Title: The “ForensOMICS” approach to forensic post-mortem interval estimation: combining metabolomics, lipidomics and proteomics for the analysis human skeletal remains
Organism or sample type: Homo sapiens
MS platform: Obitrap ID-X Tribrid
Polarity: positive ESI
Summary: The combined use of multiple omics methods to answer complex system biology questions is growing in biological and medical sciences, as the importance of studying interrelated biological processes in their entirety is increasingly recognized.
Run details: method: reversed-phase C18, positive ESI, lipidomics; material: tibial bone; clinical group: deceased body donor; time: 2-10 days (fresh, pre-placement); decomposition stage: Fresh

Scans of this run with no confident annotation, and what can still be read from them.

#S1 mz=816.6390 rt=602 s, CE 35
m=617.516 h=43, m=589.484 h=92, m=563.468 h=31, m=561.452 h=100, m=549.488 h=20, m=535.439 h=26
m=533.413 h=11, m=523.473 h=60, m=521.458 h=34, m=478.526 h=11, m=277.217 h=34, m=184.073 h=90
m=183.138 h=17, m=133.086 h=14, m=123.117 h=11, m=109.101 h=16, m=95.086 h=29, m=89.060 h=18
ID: Fragments with one fitting formula: 133.086 C6H13O3+, 123.117 C9H15+, 109.101 C8H13+, 95.086 C7H11+, 89.060 C4H9O2+. Commonly read as 89.060 (polyethylene glycol unit), though other structures fit. No formula scored well. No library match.

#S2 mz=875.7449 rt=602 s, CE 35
m=840.716 h=100, m=822.701 h=31 [C53H92NO5+ (2 H2O + NH3 lost)], m=619.521 h=44, m=618.521 h=44, m=598.493 h=43, m=579.526 h=33
m=578.524 h=79, m=577.519 h=30 [C37H69O4+], m=576.508 h=51, m=562.492 h=75, m=560.477 h=37, m=558.461 h=27
m=311.259 h=23 [C19H35O3+], m=261.221 h=47 [C18H29O+], m=135.117 h=26, m=121.101 h=41, m=109.101 h=30 [C8H13+], m=95.085 h=56 [C7H11+]
ID: Best ion formula, uncertain: C53H99N2O7+. This ion alone may not settle the call. Estimated probability 0.83.

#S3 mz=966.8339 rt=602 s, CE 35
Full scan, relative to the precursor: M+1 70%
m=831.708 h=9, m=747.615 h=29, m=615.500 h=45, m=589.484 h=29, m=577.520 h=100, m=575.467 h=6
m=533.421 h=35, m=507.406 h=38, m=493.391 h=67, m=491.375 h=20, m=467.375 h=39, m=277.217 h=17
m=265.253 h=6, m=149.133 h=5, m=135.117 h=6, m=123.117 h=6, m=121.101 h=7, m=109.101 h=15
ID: Fragments with one fitting formula: 149.133 C11H17+, 123.117 C9H15+, 109.101 C8H13+. No formula scored well. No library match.

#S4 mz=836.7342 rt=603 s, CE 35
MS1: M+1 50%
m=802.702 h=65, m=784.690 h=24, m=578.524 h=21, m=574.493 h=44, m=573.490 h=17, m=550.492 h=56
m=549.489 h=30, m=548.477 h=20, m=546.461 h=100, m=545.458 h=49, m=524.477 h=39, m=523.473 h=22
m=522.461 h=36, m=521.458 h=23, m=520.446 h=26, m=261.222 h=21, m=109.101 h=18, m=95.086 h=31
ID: Ion formula C51H98NO7+; adduct and structure open.

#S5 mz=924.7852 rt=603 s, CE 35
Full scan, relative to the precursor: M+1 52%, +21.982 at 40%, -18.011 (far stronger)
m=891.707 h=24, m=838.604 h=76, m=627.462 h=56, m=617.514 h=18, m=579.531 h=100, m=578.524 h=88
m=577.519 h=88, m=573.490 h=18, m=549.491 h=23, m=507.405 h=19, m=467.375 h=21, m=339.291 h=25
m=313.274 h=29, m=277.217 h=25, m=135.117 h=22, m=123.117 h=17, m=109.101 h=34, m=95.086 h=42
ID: Fragments with one fitting formula: 123.117 C9H15+, 109.101 C8H13+, 95.086 C7H11+. No formula scored well. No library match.

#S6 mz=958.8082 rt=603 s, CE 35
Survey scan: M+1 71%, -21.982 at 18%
m=958.794 h=15, m=895.743 h=13 [C57H99O7+ (C2H9NO lost)], m=879.747 h=9 [C57H99O6+ (C2H9NO2 lost)], m=631.494 h=19 [C39H67O6+], m=615.500 h=58 [C39H67O5+], m=613.484 h=70 [C39H65O5+]
m=603.536 h=15 [C39H71O4+], m=601.520 h=100 [C39H69O4+], m=599.505 h=11 [C39H67O4+], m=597.490 h=13 [C39H65O4+], m=531.405 h=11 [C33H55O5+], m=529.389 h=9 [C33H53O5+]
m=339.291 h=9, m=293.212 h=10 [C18H29O3+], m=277.217 h=42 [C18H29O2+], m=147.117 h=9 [C11H15+], m=121.101 h=11, m=109.101 h=11 [C8H13+]
ID: Ion C59H108NO8+, likely [M+NH4]+ of C59H104O8; structure open. Estimated probability 0.86.

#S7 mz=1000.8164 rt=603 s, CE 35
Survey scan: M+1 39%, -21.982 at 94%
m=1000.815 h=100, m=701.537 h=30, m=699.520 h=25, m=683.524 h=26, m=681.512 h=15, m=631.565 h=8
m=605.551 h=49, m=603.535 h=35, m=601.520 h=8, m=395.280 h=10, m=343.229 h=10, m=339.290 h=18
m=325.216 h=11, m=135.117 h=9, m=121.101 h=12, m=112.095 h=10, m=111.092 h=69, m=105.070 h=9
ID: Fragments with one fitting formula: 111.092 C6H11N2+, 105.070 C8H9+. No formula scored well. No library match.

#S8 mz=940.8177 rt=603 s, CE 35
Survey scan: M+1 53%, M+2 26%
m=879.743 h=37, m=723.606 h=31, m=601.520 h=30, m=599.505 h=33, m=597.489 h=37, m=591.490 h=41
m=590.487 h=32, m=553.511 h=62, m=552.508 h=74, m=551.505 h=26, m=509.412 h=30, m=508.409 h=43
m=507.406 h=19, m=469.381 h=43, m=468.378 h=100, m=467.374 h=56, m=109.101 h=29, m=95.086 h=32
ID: Fragments with one fitting formula: 109.101 C8H13+, 95.086 C7H11+. No formula scored well. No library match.

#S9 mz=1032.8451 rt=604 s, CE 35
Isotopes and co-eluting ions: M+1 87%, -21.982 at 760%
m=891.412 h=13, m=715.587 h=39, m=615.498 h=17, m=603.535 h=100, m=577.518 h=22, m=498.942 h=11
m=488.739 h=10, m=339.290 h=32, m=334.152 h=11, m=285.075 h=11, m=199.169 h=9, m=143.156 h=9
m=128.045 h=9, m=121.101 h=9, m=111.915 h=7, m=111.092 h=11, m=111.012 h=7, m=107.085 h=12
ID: Fragments with one fitting formula: 111.092 C6H11N2+, 107.085 C8H11+. No formula scored well. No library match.

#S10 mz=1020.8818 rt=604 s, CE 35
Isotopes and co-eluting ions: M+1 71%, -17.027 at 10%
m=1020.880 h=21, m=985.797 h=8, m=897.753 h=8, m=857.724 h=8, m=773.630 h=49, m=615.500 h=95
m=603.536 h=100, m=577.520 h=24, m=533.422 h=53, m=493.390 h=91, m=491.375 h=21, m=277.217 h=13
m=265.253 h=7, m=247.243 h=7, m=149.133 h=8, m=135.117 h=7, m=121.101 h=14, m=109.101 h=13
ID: Fragments with one fitting formula: 149.133 C11H17+, 109.101 C8H13+. No formula scored well. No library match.

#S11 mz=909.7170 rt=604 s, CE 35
m=909.717 h=100 [precursor], m=891.706 h=36 [C55H96NaO7+ (H2O lost)], m=821.628 h=59 [C50H86NaO7+ (C5H12O lost)], m=769.598 h=11, m=739.586 h=7, m=656.502 h=6 [C41H68O6+•]
m=627.462 h=8, m=618.518 h=38, m=617.513 h=18, m=592.502 h=23, m=591.496 h=13 [C35H68NaO5+], m=590.488 h=8
m=580.532 h=11, m=579.527 h=9, m=578.524 h=42, m=577.520 h=17, m=109.101 h=8 [C8H13+], m=95.086 h=13 [C7H11+]
ID: Best ion formula, uncertain: C55H98NaO8+. The spectrum may be mixed.

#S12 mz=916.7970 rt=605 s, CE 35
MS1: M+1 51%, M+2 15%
m=881.751 h=87, m=853.729 h=62 [C55H97O6+ (C2H9NO lost)], m=835.720 h=23 [C55H95O5+ (C2H11NO2 lost)], m=603.533 h=27 [C39H71O4+], m=601.514 h=28, m=599.504 h=100 [C39H67O4+]
m=598.494 h=22 [C39H66O4+•], m=597.489 h=39, m=575.505 h=92 [C37H67O4+], m=573.489 h=35 [C37H65O4+], m=571.474 h=73 [C37H63O4+], m=317.248 h=18 [C21H33O2+]
m=261.222 h=76 [C18H29O+], m=243.211 h=25 [C18H27+], m=149.133 h=19 [C11H17+], m=121.101 h=21, m=95.086 h=31 [C7H11+], m=93.070 h=24 [C7H9+]
ID: Ion C57H106NO7+, likely [M+NH4]+ of C57H102O7; structure open. Class: Glycerolipids. Estimated probability 0.87.

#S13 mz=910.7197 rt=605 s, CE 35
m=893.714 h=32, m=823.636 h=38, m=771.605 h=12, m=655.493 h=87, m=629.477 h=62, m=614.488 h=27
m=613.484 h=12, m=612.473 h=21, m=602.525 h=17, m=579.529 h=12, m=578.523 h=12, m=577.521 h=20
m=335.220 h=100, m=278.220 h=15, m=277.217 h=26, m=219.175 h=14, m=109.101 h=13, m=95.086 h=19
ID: Fragments with one fitting formula: 109.101 C8H13+, 95.086 C7H11+. No formula scored well. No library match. The spectrum may be mixed.

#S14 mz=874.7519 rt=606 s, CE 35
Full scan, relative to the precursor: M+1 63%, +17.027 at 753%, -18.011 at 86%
m=841.727 h=87, m=603.536 h=100 [C39H71O4+], m=603.465 h=26 [C37H63O6+], m=601.521 h=37 [C39H69O4+], m=587.505 h=47 [C38H67O4+], m=577.520 h=45 [C37H69O4+]
m=575.505 h=58 [C37H67O4+], m=573.489 h=54 [C37H65O4+], m=561.488 h=51 [C36H65O4+], m=559.474 h=54 [C36H63O4+], m=549.489 h=57 [C35H65O4+], m=547.474 h=23 [C35H63O4+]
m=339.291 h=24 [C21H39O3+], m=135.117 h=28, m=121.101 h=31, m=109.101 h=23 [C8H13+], m=95.086 h=51 [C7H11+], m=93.070 h=27 [C7H9+]
ID: Best ion formula, uncertain: C54H100NO7+. This ion alone may not settle the call. Estimated probability 0.82.

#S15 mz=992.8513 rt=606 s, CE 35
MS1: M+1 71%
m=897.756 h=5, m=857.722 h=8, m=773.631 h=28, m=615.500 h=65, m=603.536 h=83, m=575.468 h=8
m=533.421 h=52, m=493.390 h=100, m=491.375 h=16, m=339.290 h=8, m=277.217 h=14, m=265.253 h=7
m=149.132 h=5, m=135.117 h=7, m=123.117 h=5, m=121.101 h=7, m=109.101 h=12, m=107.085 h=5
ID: Fragments with one fitting formula: 149.132 C11H17+, 109.101 C8H13+, 107.085 C8H11+. No formula scored well. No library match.

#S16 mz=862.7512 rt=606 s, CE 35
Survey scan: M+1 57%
m=827.714 h=68 [C53H95O6+ (H2O + NH3 lost)], m=809.704 h=23 [C53H93O5+ (2 H2O + NH3 lost)], m=599.505 h=38, m=575.505 h=22 [C37H67O4+], m=573.489 h=58 [C37H65O4+], m=571.473 h=59
m=549.489 h=100 [C35H65O4+], m=547.474 h=22 [C35H63O4+], m=545.458 h=55 [C35H61O4+], m=317.248 h=19 [C21H33O2+], m=261.222 h=72 [C18H29O+], m=243.211 h=28 [C18H27+]
m=149.133 h=15 [C11H17+], m=135.117 h=17, m=121.101 h=20, m=109.101 h=16 [C8H13+], m=107.086 h=15 [C8H11+], m=95.086 h=30 [C7H11+]
ID: Ion C53H100NO7+, likely [M+NH4]+ of C53H96O7; structure open. Class: Glycerolipids. Estimated probability 0.97.

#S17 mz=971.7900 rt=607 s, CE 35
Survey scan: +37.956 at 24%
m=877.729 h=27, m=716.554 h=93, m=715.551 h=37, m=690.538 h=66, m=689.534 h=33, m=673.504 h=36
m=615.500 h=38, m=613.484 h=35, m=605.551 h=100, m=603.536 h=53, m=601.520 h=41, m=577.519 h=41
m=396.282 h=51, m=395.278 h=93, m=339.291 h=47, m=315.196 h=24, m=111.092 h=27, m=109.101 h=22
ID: Fragments with one fitting formula: 111.092 C6H11N2+, 109.101 C8H13+. No formula scored well. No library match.

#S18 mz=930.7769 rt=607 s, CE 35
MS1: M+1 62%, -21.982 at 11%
m=879.744 h=33, m=631.495 h=60 [C39H67O6+], m=615.500 h=41 [C39H67O5+], m=613.484 h=52 [C39H65O5+], m=603.536 h=32 [C39H71O4+], m=601.521 h=100 [C39H69O4+]
m=599.505 h=31 [C39H67O4+], m=597.489 h=38 [C39H65O4+], m=339.291 h=18 [C21H39O3+], m=293.212 h=73 [C18H29O3+], m=277.217 h=35 [C18H29O2+], m=261.221 h=15 [C18H29O+]
m=135.117 h=25, m=121.101 h=28, m=109.101 h=23 [C8H13+], m=107.086 h=18 [C8H11+], m=105.070 h=16 [C8H9+], m=95.086 h=46 [C7H11+]
ID: Best ion formula, uncertain: C57H104NO8+.

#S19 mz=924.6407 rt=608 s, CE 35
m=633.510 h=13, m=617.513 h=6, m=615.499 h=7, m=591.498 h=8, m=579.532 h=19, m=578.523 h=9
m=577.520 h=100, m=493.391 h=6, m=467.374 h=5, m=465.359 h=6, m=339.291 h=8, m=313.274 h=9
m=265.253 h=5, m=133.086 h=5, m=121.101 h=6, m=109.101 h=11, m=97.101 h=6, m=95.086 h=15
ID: Fragments with one fitting formula: 133.086 C6H13O3+, 109.101 C8H13+, 97.101 C7H13+, 95.086 C7H11+. No formula scored well. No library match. The spectrum may be mixed.

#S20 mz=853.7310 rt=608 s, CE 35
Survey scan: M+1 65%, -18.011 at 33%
m=853.729 h=100 [precursor], m=835.719 h=4 [C55H95O5+ (H2O lost)], m=599.506 h=12 [C39H67O4+], m=597.490 h=15 [C39H65O4+], m=575.504 h=5 [C37H67O4+], m=571.474 h=13 [C37H63O4+]
m=562.456 h=7, m=550.492 h=9, m=524.477 h=13, m=523.472 h=5 [C33H63O4+], m=313.274 h=4 [C19H37O3+], m=261.222 h=8 [C18H29O+]
m=135.117 h=6, m=133.101 h=4 [C10H13+], m=121.101 h=6, m=109.101 h=6 [C8H13+], m=95.085 h=11 [C7H11+], m=93.070 h=4 [C7H9+]
ID: Best ion formula, uncertain: C55H97O6+.

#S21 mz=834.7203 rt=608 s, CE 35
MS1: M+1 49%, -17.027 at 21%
m=617.516 h=18 [C39H69O5+], m=591.500 h=12 [C37H67O5+], m=589.484 h=47 [C37H65O5+], m=577.520 h=26 [C37H69O4+], m=575.504 h=11 [C37H67O4+], m=563.468 h=39 [C35H63O5+]
m=561.453 h=100 [C35H61O5+], m=549.489 h=30 [C35H65O4+], m=547.473 h=19 [C35H63O4+], m=535.437 h=46 [C33H59O5+], m=523.473 h=15 [C33H63O4+], m=521.458 h=24 [C33H61O4+]
m=519.442 h=14 [C33H59O4+], m=277.217 h=17 [C18H29O2+], m=135.117 h=12, m=121.101 h=16, m=109.101 h=12 [C8H13+], m=95.086 h=15 [C7H11+]
ID: Best ion formula, uncertain: C51H96NO7+.

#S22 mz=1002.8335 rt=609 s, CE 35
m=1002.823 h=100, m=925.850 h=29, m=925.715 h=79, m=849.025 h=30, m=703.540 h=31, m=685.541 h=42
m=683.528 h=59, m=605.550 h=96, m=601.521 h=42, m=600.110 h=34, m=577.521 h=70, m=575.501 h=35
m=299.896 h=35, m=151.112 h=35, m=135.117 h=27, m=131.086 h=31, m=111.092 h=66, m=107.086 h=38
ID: Fragments with one fitting formula: 151.112 C10H15O+, 131.086 C10H11+, 111.092 C6H11N2+, 107.086 C8H11+. No formula scored well. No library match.

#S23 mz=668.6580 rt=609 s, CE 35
m=668.656 h=33 [precursor], m=650.646 h=100 [C42H84NO3+ (H2O lost)], m=632.634 h=13 [C42H82NO2+ (2 H2O lost)], m=368.390 h=10 [C24H50NO+], m=318.301 h=10 [C18H40NO3+], m=309.193 h=4
m=300.291 h=17 [C18H38NO2+], m=282.280 h=25 [C18H36NO+], m=264.269 h=18 [C18H34N+], m=177.112 h=5, m=133.086 h=27, m=117.091 h=6 [C6H13O2+]
m=95.086 h=7 [C7H11+], m=89.060 h=43, m=87.044 h=10 [C4H7O2+], m=85.101 h=7 [C6H13+], m=81.070 h=4 [C6H9+]
ID: Tentatively the lipid Cer 42:0;O3 (C42H85NO4, [M+H]+). Estimated probability 0.56. The spectrum may be mixed.

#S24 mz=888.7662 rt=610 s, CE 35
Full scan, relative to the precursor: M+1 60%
m=854.733 h=100 [C55H98O6+•], m=836.721 h=21, m=600.508 h=32, m=599.505 h=16 [C39H67O4+], m=598.493 h=31, m=597.489 h=16
m=576.508 h=62, m=575.505 h=27 [C37H67O4+], m=574.493 h=24, m=572.477 h=35, m=571.473 h=16 [C37H63O4+], m=262.225 h=22
m=261.222 h=40 [C18H29O+], m=243.211 h=19 [C18H27+], m=149.133 h=13 [C11H17+], m=135.117 h=14, m=121.101 h=14, m=95.085 h=14 [C7H11+]
ID: Best ion formula, uncertain: C55H102NO7+.

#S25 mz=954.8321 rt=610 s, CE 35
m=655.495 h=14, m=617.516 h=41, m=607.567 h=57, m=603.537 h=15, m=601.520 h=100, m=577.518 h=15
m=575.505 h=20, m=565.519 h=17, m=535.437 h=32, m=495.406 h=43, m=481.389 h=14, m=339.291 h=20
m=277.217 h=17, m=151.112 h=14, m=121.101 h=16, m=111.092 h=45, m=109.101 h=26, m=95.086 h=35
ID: Fragments with one fitting formula: 151.112 C10H15O+, 111.092 C6H11N2+, 109.101 C8H13+, 95.086 C7H11+. No formula scored well. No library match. The spectrum may be mixed.
